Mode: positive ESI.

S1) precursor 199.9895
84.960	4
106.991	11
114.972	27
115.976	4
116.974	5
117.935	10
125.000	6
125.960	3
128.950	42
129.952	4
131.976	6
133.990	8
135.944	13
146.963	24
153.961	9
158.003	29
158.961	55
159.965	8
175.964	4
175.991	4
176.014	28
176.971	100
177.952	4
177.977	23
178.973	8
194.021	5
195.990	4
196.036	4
Likely inorganic or metal-containing ion. (p = 0.80). Eluted at 14.9 min.

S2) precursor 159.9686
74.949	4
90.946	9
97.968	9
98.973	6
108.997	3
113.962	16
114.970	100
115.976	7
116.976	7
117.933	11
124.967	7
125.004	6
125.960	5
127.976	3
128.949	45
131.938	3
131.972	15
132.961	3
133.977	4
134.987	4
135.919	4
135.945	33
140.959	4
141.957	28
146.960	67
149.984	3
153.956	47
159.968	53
Likely inorganic or metal-containing ion. (p = 0.80). Eluted at 14.9 min.

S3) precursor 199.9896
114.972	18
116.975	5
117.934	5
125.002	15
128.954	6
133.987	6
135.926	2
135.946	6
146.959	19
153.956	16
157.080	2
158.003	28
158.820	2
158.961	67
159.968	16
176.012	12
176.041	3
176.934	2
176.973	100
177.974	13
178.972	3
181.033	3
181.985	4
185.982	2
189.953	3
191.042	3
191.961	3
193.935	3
Likely inorganic or metal-containing ion. (p = 0.80). Eluted at 14.9 min.

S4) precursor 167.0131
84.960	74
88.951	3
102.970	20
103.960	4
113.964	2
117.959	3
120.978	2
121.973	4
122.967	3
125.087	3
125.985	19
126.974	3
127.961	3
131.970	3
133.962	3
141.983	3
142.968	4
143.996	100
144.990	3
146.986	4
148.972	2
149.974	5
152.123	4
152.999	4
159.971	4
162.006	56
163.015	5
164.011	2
Likely inorganic or metal-containing ion. (p = 0.80). Eluted at 14.9 min.

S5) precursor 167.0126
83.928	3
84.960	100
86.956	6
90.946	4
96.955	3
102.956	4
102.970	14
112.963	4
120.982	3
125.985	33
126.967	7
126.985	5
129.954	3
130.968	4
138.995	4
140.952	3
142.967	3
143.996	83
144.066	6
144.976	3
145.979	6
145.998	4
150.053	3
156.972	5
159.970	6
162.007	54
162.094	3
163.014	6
Likely inorganic or metal-containing ion. (p = 0.80). Eluted at 14.9 min.

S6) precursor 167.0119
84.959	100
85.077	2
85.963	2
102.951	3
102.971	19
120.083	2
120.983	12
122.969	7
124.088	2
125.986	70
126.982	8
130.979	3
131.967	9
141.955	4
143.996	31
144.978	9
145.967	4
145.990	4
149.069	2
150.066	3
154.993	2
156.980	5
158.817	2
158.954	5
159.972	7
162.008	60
Likely inorganic or metal-containing ion. (p = 0.80). Eluted at 14.9 min.

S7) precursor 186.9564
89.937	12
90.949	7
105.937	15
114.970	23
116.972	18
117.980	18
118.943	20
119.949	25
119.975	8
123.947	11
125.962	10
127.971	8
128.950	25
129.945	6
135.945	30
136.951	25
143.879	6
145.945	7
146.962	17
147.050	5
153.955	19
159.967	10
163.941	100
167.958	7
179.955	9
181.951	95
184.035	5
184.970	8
Likely inorganic or metal-containing ion. (p = 0.80). Eluted at 15.0 min.

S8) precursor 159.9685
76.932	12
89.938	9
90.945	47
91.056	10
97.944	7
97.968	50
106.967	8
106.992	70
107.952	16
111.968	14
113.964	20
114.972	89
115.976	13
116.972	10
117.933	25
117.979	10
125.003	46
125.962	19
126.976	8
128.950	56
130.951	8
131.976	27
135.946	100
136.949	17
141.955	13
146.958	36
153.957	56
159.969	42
Likely inorganic or metal-containing ion. (p = 0.80). Eluted at 14.9 min.

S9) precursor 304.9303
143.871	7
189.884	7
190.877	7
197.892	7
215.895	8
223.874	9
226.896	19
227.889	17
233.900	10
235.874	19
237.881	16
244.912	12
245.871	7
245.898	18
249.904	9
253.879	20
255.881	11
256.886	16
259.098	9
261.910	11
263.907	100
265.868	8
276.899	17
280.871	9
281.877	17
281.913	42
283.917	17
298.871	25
Likely inorganic or metal-containing ion. A better scan would help confirm this. (p = 0.78). Eluted at 15.0 min.

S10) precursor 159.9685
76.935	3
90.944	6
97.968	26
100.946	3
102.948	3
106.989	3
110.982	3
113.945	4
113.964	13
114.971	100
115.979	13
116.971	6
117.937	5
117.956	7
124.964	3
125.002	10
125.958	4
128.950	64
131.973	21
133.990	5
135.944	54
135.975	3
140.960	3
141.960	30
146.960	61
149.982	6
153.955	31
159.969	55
Likely inorganic or metal-containing ion. (p = 0.80). Eluted at 14.9 min.

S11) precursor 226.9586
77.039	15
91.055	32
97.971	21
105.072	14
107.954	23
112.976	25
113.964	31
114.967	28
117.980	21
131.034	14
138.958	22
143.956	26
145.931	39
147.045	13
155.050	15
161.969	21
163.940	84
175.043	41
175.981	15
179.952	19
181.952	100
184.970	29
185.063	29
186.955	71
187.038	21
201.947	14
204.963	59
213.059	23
No confident match or formula. Eluted at 15.0 min.

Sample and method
Source: Citrus sinensis
Mass spectrometer: maXis 4G
Preparation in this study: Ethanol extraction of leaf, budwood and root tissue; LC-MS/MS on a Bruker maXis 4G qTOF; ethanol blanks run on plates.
Material: Budwood
Genotype: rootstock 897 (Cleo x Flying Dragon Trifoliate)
Extract: ethanol
Setting: orchard grove
Health: Sick
Strain: Ruby Red scion
Disease rating: 4.5
Title: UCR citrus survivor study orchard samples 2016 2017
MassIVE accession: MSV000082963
